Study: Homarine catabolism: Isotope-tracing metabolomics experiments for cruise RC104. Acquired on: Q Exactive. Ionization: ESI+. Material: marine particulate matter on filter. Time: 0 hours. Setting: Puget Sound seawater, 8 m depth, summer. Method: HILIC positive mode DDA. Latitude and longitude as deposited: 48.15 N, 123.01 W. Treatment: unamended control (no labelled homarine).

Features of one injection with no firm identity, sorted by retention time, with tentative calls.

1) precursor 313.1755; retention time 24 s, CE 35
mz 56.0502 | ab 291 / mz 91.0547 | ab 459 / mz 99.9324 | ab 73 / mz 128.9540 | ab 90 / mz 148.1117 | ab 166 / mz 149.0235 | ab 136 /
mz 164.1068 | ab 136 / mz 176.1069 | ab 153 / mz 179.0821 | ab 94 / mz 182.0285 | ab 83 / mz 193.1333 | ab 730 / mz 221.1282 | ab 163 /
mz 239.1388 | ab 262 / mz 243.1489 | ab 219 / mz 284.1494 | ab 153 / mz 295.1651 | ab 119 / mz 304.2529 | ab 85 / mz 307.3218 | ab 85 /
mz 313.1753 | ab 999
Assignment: Tentative composition C15H25N2O5+. (p = 0.51) The spectrum may be mixed.
Peaks:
  56.0502 C3H6N+
  91.0547 C7H7+
  148.1117 C10H14N+
  149.0235 C8H5O3+
  164.1068 C10H14NO+
  176.1069 C11H14NO+
  179.0821 C9H11N2O2+
  193.1333 C11H17N2O+
  221.1282 C12H17N2O2+ loss of C3H8O3
  239.1388 C12H19N2O3+ loss of C3H6O2
  284.1494 C14H22NO5+ loss of CH3N
  295.1651 C15H23N2O4+ loss of H2O
  313.1753 C15H25N2O5+ (precursor)

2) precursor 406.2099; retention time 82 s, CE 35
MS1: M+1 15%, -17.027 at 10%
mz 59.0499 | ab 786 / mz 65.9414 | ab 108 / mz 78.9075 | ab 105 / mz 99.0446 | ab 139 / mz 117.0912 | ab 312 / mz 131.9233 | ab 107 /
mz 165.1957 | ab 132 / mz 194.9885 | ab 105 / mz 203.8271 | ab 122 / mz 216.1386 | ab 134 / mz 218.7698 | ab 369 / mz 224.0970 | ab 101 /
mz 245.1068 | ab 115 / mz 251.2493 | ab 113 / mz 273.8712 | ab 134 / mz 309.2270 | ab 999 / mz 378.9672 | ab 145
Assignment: Small ions: 117.0912 C6H13O2+, 99.0446 C5H7O2+. No confident formula. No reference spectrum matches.

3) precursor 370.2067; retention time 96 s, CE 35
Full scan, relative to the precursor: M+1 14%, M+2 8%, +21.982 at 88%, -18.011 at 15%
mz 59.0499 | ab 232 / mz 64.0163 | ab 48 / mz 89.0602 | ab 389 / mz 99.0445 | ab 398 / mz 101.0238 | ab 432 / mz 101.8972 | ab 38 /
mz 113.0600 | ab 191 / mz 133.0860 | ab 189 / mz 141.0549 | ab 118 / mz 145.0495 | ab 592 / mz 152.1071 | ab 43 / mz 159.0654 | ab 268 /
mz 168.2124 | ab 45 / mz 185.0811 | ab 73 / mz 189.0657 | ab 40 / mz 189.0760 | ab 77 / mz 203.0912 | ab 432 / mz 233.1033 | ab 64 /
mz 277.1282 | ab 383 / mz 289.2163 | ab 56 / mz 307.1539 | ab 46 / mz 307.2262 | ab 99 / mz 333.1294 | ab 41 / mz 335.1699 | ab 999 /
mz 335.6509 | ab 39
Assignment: C15H32NO9+; most likely C15H28O9 as [M+NH4]+. No structure assigned. (p = 0.97).
Peaks:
  59.0499 C3H7O+
  89.0602 C4H9O2+
  99.0445 C5H7O2+
  101.0238 C4H5O3+
  113.0600 C6H9O2+
  133.0860 C6H13O3+
  141.0549 C7H9O3+
  145.0495 C6H9O4+
  152.1071 C9H14NO+
  159.0654 C7H11O4+
  185.0811 C9H13O4+
  189.0760 C8H13O5+
  203.0912 C9H15O5+
  277.1282 C12H21O7+ loss of C3H11NO2
